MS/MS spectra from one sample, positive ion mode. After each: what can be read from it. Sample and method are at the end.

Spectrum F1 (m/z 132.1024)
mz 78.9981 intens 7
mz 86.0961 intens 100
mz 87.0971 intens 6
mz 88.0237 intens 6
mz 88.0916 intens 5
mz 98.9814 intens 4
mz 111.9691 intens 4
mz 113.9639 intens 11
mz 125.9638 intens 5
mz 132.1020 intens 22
Tentatively Leucine, CC(C)CC(N)C(=O)O or a related isomer (C6H13NO2, [M+H]+). This scan alone may not settle the call. Observed at 4.2 min.
Chance of each structure for C6H13NO2 [M+H]+: Leucine, CC(C)CC(N)C(=O)O, p=0.57; Isoleucine, CCC(C)C(N)C(=O)O, p=0.06; other, p=0.37
Peak formulas, by exact mass: m/z 132.1020 precursor; m/z 86.0961 C5H12N+ (loss of CH2O2)

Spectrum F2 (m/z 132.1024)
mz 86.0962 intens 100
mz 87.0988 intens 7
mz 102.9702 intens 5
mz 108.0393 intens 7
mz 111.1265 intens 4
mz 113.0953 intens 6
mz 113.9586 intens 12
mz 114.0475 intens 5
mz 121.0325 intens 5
C6H14NO2+; most likely C6H13NO2 as [M+H]+. No structure assigned. Likely class: Carboxylic acids and derivatives. This scan alone may not settle the call. Observed at 4.2 min.
Chance of each structure for C6H13NO2 [M+H]+: 2-(propylamino)propanoic acid, CCCNC(C)C(=O)O, p=0.09; Leucine, CC(C)CC(N)C(=O)O, p=0.08; other, p=0.83
Peak formulas, by exact mass: m/z 86.0962 C5H12N+ (loss of CH2O2)

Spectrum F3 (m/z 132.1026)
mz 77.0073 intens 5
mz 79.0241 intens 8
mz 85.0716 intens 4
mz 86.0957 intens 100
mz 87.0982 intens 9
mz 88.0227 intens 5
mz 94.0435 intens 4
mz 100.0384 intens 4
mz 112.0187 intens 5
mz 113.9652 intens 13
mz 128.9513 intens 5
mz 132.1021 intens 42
Tentatively Leucine, CC(C)CC(N)C(=O)O or a related isomer (C6H13NO2, [M+H]+). Likely class: Carboxylic acids and derivatives. This scan alone may not settle the call. Observed at 4.2 min.
Chance of each structure for C6H13NO2 [M+H]+: Leucine, CC(C)CC(N)C(=O)O, p=0.56; Isoleucine, CCC(C)C(N)C(=O)O, p=0.06; other, p=0.38
Peak formulas, by exact mass: m/z 132.1021 precursor; m/z 86.0957 C5H12N+ (loss of CH2O2)

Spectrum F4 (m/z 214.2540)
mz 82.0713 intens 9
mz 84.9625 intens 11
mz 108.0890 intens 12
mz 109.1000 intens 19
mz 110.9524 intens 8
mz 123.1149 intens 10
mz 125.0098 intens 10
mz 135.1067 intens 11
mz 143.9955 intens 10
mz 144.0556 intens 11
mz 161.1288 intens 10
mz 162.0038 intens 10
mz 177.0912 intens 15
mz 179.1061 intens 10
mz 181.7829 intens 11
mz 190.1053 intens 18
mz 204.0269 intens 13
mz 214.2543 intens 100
Tentative composition C14H32N+. Much of the strong signal is not assigned to this ion. Observed at 4.2 min.

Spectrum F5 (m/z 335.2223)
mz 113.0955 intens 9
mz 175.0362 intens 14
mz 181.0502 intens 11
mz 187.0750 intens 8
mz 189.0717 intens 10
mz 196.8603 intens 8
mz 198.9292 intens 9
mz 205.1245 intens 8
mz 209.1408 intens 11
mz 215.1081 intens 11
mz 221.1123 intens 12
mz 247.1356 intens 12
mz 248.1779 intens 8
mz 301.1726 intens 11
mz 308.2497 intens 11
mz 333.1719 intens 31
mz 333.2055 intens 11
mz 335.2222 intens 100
Tentative composition C18H32NaO4+. This scan alone may not settle the call. Observed at 4.2 min.

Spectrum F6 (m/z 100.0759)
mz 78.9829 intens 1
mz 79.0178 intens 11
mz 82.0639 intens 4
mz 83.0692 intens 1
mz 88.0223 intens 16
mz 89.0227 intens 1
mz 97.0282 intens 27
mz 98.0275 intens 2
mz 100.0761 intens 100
Unknown. Observed at 4.3 min.

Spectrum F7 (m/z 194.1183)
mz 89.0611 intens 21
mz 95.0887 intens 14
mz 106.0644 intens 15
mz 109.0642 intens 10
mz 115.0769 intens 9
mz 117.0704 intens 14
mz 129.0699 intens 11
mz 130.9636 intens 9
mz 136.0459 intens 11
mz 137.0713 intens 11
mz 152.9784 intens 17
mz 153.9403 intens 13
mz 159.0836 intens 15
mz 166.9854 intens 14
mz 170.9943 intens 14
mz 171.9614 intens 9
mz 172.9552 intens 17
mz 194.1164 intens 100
Small ions: 117.0704 C9H9+. Observed at 4.4 min.

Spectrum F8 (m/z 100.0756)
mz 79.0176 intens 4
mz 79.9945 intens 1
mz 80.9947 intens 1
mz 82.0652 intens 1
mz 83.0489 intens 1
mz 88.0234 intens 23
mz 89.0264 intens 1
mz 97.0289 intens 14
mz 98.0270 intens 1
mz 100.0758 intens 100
No confident match or formula. Observed at 4.5 min.

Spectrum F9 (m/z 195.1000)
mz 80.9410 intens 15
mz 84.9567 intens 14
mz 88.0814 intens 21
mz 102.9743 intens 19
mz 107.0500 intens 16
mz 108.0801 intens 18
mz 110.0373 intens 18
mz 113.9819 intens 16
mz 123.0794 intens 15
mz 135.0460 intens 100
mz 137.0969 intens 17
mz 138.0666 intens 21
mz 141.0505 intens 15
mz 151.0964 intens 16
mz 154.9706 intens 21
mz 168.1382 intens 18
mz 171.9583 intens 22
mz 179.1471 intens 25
No confident match or formula. Observed at 4.5 min.

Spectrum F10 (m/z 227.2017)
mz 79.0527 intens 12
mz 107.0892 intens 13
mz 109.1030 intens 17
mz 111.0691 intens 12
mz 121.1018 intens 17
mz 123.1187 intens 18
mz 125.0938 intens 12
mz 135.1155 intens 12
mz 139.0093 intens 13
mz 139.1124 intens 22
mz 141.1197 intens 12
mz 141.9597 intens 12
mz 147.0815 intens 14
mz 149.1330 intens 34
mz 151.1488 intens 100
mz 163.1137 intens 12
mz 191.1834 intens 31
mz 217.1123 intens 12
Ion formula C14H27O2+; adduct and structure open. Observed at 4.5 min.

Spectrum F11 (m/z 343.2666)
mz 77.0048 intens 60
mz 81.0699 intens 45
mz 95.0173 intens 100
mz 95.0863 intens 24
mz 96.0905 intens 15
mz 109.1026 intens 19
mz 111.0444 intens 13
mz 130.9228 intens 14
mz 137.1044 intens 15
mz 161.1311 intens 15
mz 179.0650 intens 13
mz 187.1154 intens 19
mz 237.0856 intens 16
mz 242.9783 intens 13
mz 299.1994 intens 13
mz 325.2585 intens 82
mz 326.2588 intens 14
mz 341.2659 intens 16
Tentative formulas, best first: C20H39O2S+ (40% of fragment height). Small ions: 95.0863 C7H11+, 81.0699 C6H9+. Observed at 4.6 min.

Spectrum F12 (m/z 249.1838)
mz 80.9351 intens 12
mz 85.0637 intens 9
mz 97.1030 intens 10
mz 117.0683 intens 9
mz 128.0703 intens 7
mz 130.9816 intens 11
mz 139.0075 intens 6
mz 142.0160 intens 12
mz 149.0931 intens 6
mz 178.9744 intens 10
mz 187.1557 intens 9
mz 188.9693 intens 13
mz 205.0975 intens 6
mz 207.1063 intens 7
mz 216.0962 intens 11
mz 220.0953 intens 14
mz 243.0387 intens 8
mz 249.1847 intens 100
Ion formula C14H26NaO2+; adduct and structure open. Another ion of the same compound would help confirm this. Observed at 4.6 min.

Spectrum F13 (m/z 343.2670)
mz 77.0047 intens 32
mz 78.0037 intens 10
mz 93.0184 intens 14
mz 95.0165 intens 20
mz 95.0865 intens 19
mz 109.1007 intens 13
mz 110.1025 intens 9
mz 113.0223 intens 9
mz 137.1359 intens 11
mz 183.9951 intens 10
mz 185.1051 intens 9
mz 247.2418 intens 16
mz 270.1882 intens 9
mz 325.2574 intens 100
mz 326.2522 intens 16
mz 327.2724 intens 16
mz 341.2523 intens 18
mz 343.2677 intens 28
Losses from the precursor: H2O to 325.2574. Small ions: 109.1007 C8H13+, 95.0865 C7H11+. Observed at 4.6 min.

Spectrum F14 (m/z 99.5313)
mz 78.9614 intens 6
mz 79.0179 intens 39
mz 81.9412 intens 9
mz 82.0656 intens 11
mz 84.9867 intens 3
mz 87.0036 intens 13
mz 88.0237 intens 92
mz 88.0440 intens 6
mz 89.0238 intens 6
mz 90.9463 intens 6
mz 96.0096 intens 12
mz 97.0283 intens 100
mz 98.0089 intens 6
No confident match or formula. Observed at 4.6 min.

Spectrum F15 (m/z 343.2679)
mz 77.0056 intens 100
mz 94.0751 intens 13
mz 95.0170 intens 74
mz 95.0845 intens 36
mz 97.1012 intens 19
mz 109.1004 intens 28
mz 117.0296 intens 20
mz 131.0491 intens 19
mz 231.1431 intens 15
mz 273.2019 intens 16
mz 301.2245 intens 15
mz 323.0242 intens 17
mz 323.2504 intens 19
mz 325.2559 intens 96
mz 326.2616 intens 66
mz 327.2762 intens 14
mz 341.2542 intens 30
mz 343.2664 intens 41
Tentative composition C20H39O2S+. Observed at 4.6 min.

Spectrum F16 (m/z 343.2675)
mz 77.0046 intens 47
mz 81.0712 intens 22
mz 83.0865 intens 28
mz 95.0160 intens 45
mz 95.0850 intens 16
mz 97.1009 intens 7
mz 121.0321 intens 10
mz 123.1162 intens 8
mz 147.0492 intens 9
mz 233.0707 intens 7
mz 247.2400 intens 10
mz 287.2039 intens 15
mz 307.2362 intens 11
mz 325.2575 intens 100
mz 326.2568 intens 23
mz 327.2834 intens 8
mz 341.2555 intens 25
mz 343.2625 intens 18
Tentative composition C20H39O2S+. Observed at 4.6 min.
Peak formulas, by exact mass: m/z 325.2575 C20H37OS+ (loss of H2O); m/z 287.2039 C16H31O2S+ (loss of C4H8); m/z 123.1162 C9H15+; m/z 121.0321 C4H9O2S+; m/z 97.1009 C7H13+; m/z 95.0850 C7H11+; m/z 95.0160 C2H7O2S+; m/z 83.0865 C6H11+

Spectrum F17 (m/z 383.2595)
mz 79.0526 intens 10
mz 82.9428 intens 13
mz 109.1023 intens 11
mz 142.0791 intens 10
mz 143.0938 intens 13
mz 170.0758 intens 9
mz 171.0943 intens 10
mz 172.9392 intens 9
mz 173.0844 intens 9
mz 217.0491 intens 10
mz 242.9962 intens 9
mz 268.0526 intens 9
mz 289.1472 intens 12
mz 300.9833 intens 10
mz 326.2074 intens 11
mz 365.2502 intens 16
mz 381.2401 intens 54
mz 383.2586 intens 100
Tentative composition C25H35O3+. Observed at 4.6 min.

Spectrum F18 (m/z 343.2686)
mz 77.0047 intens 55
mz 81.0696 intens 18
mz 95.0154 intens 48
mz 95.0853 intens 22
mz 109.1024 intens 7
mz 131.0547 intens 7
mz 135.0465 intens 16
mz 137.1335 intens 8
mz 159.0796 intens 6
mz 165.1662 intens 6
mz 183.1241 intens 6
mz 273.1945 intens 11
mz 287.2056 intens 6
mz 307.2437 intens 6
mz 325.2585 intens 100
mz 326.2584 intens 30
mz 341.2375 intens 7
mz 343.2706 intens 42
Losses from the precursor: H2O to 325.2585. Small ions: 137.1335 C10H17+, 95.0853 C7H11+, 81.0696 C6H9+. Observed at 4.6 min.

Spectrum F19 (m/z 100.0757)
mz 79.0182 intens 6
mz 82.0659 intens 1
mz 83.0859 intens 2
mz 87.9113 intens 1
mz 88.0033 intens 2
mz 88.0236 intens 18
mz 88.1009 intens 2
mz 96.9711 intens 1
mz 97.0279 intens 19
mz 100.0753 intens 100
Tentative composition C5H10NO+. Possibly formed in the source. Observed at 4.7 min.

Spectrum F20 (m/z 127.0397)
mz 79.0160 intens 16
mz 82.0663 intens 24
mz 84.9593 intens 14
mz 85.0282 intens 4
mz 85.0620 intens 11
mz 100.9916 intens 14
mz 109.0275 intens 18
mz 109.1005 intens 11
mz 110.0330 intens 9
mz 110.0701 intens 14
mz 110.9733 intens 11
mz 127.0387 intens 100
Tentative composition C6H7O3+. This spectrum alone may not be enough to confirm it. Observed at 4.7 min.

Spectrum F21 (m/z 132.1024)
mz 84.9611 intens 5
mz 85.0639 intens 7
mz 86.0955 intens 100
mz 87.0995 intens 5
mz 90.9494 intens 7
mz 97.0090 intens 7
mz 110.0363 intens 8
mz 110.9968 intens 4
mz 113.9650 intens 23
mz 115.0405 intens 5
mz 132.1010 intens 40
Ion formula C6H14NO2+; adduct and structure open. This scan alone may not settle the call. Observed at 4.7 min.

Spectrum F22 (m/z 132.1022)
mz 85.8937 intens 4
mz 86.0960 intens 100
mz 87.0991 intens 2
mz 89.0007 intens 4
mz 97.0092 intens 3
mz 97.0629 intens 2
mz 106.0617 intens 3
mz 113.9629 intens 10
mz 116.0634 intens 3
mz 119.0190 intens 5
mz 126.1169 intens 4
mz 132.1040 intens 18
Tentatively Leucine, CC(C)CC(N)C(=O)O or a related isomer (C6H13NO2, [M+H]+). This scan alone may not settle the call. Observed at 4.7 min.
Chance of each structure for C6H13NO2 [M+H]+: Leucine, CC(C)CC(N)C(=O)O, p=0.57; Isoleucine, CCC(C)C(N)C(=O)O, p=0.06; other, p=0.37
Peak formulas, by exact mass: m/z 86.0960 C5H12N+ (loss of CH2O2)

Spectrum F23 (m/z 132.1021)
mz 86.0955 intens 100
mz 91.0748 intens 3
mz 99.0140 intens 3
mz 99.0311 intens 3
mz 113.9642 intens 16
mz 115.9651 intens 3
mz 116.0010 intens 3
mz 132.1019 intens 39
Ion formula C6H14NO2+; adduct and structure open. This scan alone may not settle the call. Observed at 4.7 min.

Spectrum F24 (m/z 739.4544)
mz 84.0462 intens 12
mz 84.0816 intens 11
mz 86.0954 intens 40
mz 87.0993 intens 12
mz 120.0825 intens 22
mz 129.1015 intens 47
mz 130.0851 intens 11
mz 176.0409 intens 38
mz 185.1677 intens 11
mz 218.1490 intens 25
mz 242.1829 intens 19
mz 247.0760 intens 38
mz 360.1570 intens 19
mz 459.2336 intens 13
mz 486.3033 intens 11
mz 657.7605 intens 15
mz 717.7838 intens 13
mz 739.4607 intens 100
Small ions: 84.0816 C5H10N+. Observed at 4.7 min.

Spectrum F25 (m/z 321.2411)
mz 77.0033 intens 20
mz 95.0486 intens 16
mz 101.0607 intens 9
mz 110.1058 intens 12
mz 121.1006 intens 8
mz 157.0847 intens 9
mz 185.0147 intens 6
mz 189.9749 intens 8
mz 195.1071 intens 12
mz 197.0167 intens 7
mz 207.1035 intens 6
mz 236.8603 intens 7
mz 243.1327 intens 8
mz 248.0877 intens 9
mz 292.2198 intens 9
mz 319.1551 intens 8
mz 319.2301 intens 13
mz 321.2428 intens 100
Ion formula C18H34NaO3+; adduct and structure open. Another ion of the same compound would help confirm this. Observed at 4.8 min.

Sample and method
MS platform: maXis
Run type: blank
Title: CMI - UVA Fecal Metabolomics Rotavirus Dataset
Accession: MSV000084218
